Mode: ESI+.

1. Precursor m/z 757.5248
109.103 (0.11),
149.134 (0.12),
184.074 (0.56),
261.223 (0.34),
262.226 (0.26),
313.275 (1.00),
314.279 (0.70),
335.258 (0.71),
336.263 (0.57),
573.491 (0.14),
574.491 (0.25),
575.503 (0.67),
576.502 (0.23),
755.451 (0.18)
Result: Unknown. Observed at 615 s.

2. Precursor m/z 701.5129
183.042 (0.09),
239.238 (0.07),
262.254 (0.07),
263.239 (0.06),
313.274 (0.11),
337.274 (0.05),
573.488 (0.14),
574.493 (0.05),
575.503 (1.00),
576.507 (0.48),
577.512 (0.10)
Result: Tentatively 1-palmitoyl-2-linoleoyl-glycero-3-phosphoethanol, CCCCCC=CCC=CCCCCCCCC(=O)OC(COC(=O)CCCCCCCCCCCCCCC)COP(=O)(O)OCC or a related isomer (C39H73O8P, [M+H]+). Class: Glycerophospholipids. Observed at 612 s.
Possible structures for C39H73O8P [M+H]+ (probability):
- 1-palmitoyl-2-linoleoyl-glycero-3-phosphoethanol, CCCCCC=CCC=CCCCCCCCC(=O)OC(COC(=O)CCCCCCCCCCCCCCC)COP(=O)(O)OCC (56%)
- CCCCCC=CCC=CCCCCCCCC(=O)OCC(COP(=O)(O)OCC)OC(=O)CCCCCCCCCCCCCCC (13%)
- CCCCCC=CCC=CCCCCCCCC(=O)OC(COC(=O)C(C)CCCCCCCCCCCCC)COP(=O)(O)OCC (3%)
- not listed (28%)
Assigned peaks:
- 183.042 = C5H12O5P+
- 239.238 = C16H31O+
- 313.274 = C19H37O3+
- 337.274 = C21H37O3+
- 573.488 = C37H65O4+
- 575.503 = C37H67O4+

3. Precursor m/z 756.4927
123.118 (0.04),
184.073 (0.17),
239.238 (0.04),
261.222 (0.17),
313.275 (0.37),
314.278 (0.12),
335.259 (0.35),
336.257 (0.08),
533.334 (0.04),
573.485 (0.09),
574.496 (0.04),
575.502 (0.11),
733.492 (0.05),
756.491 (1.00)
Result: Unknown. Observed at 620 s.

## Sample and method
Source given for the study: food metagenome
MS platform: maXis
Study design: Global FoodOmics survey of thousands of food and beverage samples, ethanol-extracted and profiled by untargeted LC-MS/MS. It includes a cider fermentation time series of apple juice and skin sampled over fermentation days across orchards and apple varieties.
This injection: extract: ethanol-water; material: food; method: C18 reverse phase, positive ESI, maXis Impact HD
Data set: GFOP - Food - Plate1-26;28
